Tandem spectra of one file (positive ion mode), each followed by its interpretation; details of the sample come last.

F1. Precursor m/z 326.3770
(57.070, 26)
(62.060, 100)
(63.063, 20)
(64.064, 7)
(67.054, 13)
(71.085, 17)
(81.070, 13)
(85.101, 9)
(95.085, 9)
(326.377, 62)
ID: Composition C22H48N+; not identified further. This scan alone may not settle the call. Retention 7.7 min.

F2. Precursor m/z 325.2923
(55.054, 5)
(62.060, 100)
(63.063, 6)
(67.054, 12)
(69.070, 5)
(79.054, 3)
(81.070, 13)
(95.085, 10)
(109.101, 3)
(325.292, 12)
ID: Tentatively the lipid Cer 20:1;O2 (C20H39NO3, [M+H-H2O]+). The selected precursor is its M+1 isotope peak. Confidence 0.62. Retention 7.7 min.

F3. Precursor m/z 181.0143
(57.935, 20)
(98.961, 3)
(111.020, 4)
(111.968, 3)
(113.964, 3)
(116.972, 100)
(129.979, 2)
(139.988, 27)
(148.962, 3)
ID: Reads as inorganic or metal-containing ion. Confidence 0.80. Retention 7.7 min.

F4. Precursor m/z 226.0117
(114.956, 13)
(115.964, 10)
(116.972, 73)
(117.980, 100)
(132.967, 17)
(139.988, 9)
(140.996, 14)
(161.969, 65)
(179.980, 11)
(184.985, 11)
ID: Reads as inorganic or metal-containing ion. Confidence 0.80. Retention 7.7 min.

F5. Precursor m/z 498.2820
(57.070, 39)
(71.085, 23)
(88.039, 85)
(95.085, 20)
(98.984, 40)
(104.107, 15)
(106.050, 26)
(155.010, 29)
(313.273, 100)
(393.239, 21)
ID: Tentatively the lipid LPS 16:0 (C22H44NO9P, [M+H]+). Confidence 0.61. Retention 7.8 min.

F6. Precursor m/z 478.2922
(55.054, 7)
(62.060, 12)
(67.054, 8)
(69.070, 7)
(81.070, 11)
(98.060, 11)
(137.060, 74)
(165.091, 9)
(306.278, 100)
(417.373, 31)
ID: Peaks explained: 306.278 C20H36NO+, 165.091 C10H13O2+, 137.060 C8H9O2+, 98.060 C5H8NO+, 81.070 C6H9+, 62.060 C2H8NO+. Tentatively GP-NAE 18:2, CCCCCC=CCC=CCCCCCCCC(=O)NCCOP(=O)(O)OCC(O)CO or a related isomer (C23H44NO7P, [M+H]+). Confidence 0.68. Retention 7.8 min.
Structure candidates for C23H44NO7P [M+H]+, most likely first: GP-NAE 18:2, CCCCCC=CCC=CCCCCCCCC(=O)NCCOP(=O)(O)OCC(O)CO 0.68; something else 0.32

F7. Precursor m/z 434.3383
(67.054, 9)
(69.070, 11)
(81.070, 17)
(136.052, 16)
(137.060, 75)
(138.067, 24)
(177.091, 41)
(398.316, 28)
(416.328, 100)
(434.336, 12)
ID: Ion formula probably C23H49NO4P+. This scan alone may not settle the call. Confidence 0.79. Retention 7.8 min.
Structure candidates for C23H48NO4P [M+H]+, most likely first: oleylphosphocholine, CCCCCCCCC=CCCCCCCCCOP(=O)([O-])OCC[N+](C)(C)C 0.28; something else 0.72

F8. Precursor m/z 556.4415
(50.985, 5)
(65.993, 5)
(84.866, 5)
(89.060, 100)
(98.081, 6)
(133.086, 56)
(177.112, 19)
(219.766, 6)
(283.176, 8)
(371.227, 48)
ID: Fragments: 371.227 C16H35O9+, 283.176 C12H27O7+, 177.112 C8H17O4+, 133.086 C6H13O3+, 89.060 C4H9O2+. Likely Octaethylene glycol monododecyl ether, CCCCCCCCCCCCOCCOCCOCCOCCOCCOCCOCCOCCO or a close isomer (C28H58O9, [M+NH4]+). Likely class: Organooxygen compounds. Confidence 0.74. Retention 7.8 min.
Structure candidates for C28H58O9 [M+NH4]+, most likely first: Octaethylene glycol monododecyl ether, CCCCCCCCCCCCOCCOCCOCCOCCOCCOCCOCCOCCO 0.74; something else 0.26

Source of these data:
Species: Mus musculus
Acquired on: Q Exactive
Preparation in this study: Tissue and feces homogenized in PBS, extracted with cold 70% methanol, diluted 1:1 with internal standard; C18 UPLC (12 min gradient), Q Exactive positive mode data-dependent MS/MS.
Genotype: wild type
Extract: 70% methanol
Material: feces
Dataset: BAAT knockout mouse metabolome
